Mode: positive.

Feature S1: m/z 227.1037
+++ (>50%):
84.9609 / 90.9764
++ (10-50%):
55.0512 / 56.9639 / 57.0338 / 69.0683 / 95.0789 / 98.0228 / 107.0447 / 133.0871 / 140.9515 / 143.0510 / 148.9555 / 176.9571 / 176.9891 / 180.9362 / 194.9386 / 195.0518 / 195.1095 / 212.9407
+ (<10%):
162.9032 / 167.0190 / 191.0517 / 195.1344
Unknown. RT = 786 s

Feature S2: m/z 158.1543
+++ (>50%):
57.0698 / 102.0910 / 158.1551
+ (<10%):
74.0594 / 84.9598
C9H20NO+; most likely C9H19NO as [M+H]+. No structure assigned. This scan alone may not settle the call. RT = 783 s.
Peak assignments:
- m/z 57.0698 C4H9+
- m/z 74.0594 C3H8NO+ (loss of C6H12)
- m/z 102.0910 C5H12NO+ (loss of C4H8)
- m/z 158.1551 precursor

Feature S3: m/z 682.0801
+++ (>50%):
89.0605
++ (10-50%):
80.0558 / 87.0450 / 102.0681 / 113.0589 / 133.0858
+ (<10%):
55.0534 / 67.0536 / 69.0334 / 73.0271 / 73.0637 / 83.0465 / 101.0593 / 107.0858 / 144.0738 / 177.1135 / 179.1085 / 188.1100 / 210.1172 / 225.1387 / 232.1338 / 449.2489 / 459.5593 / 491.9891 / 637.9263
No confident match or formula. RT = 780 s

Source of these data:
Sample origin: Mus musculus
Acquired on: 6545 Q-TOF LC/MS
Material: bronchoalveolar lavage fluid
Treatment: LPS ARDS plus IL4 engineered EVs
Latitude and longitude as deposited: 40.00 N, 83.02 W
Health: ARDS model
Extract: chloroform-methanol-water (1:3:1)
Study: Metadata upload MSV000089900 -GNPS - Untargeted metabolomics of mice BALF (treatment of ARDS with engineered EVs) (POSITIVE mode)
